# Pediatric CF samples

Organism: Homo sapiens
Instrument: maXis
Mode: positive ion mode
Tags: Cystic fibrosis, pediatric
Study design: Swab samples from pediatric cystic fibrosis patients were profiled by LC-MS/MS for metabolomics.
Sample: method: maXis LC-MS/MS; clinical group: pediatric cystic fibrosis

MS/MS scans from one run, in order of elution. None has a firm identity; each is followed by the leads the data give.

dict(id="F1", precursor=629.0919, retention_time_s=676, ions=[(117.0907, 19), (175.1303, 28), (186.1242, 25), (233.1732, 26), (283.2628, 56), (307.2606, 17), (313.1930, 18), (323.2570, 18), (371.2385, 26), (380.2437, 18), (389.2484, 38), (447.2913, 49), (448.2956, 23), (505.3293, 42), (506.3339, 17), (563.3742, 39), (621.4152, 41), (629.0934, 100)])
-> Fragments with one fitting formula: 117.0907 C6H13O2+.

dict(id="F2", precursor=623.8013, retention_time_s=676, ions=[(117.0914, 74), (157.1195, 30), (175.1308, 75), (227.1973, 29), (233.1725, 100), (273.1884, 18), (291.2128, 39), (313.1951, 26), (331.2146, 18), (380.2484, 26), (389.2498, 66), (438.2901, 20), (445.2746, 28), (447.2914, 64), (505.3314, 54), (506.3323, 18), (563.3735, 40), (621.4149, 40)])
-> Fragments with one fitting formula: 117.0914 C6H13O2+.

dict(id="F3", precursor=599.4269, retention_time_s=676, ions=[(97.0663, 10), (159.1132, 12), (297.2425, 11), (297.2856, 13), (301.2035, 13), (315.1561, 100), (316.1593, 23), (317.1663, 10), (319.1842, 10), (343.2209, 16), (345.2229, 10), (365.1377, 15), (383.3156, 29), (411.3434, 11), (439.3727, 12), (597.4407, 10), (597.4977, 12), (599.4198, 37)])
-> Ion formula probably C37H59O6+. This scan alone may not settle the call.

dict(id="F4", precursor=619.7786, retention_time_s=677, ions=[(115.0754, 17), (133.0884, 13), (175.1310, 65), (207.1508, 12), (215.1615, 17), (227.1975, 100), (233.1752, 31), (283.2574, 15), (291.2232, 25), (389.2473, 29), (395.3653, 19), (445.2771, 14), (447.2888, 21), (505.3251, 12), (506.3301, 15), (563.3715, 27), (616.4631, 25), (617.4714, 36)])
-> Fragments with one fitting formula: 115.0754 C6H11O2+.

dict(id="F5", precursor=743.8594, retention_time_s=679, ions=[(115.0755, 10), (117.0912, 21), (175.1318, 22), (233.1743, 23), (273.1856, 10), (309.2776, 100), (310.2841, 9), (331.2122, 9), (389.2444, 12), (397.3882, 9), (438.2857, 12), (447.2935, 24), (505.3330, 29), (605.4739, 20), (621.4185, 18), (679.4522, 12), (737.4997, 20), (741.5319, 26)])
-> Fragments with one fitting formula: 117.0912 C6H13O2+, 115.0755 C6H11O2+.

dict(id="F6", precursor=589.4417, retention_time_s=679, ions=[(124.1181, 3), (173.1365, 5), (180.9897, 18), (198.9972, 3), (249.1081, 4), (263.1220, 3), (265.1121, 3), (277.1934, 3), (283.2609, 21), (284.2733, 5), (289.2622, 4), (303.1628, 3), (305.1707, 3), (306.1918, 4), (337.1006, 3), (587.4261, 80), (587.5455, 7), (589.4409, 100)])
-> Ion formula probably C36H61O6+. This scan alone may not settle the call.

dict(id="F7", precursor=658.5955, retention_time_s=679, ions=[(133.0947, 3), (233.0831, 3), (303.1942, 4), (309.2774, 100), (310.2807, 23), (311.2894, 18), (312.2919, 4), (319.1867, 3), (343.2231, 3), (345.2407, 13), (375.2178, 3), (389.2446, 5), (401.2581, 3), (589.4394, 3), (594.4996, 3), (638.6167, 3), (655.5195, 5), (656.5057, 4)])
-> Ion formula probably C39H80NO6+.
Candidates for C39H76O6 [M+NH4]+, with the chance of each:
  CCCCCCCCC=CCCCCCCCC(=O)OCCOCCOCCOCCOCCCCCCCCCCCCC (in silico): 0.15
  not listed: 0.85
Annotated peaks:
  309.2774: C20H37O2+

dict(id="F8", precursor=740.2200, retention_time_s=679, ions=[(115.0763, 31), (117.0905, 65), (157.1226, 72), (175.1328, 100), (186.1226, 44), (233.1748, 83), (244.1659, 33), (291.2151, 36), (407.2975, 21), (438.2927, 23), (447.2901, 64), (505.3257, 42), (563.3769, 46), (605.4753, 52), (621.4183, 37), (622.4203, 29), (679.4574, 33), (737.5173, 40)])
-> Fragments with one fitting formula: 157.1226 C9H17O2+.

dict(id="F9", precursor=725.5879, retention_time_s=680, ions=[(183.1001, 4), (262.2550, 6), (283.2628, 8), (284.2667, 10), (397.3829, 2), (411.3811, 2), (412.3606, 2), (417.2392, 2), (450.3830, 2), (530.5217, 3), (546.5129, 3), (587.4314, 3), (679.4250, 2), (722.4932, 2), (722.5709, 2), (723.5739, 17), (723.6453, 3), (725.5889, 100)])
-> Ion formula probably C41H82NaO8+. This ion alone may not settle the call.

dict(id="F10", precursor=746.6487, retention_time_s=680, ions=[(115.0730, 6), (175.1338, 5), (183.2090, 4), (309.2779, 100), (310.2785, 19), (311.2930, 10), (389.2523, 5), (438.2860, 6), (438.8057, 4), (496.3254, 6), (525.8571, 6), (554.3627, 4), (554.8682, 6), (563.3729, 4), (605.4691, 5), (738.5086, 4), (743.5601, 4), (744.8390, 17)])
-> Ranked ion formulas (unconfirmed): C43H88NO8+ 0.10.

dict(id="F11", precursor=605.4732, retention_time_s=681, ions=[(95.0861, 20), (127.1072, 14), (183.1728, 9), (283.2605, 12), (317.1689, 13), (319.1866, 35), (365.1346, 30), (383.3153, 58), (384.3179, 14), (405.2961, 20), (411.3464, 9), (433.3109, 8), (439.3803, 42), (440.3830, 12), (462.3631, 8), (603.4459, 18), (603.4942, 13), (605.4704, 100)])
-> Ion C35H66NaO6+, likely [M+Na]+ of C35H66O6; structure open.

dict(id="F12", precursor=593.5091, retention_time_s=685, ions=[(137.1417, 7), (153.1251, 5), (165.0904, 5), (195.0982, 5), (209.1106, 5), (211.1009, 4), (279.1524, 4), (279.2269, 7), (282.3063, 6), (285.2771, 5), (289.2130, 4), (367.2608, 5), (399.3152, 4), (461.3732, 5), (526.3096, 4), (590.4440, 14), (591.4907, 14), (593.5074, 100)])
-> Ion formula probably C35H70NaO5+. This ion alone may not settle the call.

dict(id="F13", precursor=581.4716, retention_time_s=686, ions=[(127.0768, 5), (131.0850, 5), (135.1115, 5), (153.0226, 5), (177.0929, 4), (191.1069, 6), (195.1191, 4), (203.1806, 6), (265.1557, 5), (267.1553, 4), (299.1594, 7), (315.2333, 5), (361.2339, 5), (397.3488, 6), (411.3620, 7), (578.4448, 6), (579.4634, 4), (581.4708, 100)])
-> Ion formula probably C33H66NaO6+. This ion alone may not settle the call.

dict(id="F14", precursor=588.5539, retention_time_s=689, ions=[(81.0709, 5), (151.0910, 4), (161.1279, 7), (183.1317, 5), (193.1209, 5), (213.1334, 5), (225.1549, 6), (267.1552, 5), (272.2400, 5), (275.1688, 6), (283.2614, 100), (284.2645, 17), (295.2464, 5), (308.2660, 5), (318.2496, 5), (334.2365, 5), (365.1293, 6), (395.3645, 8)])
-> Ion C35H74NO5+, likely [M+NH4]+ of C35H70O5; structure open. This scan alone may not settle the call.
Candidates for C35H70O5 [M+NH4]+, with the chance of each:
  2-[2-(2-tridecoxyethoxy)ethoxy]ethyl hexadecanoate, CCCCCCCCCCCCCCCC(=O)OCCOCCOCCOCCCCCCCCCCCCC: 0.42
  not listed: 0.58
Annotated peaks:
  193.1209: C12H17O2+
  283.2614: C18H35O2+

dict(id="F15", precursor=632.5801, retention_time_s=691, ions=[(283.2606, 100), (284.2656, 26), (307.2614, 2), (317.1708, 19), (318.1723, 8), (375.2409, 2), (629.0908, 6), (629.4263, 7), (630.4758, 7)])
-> Ion formula probably C37H78NO6+. This scan alone may not settle the call.
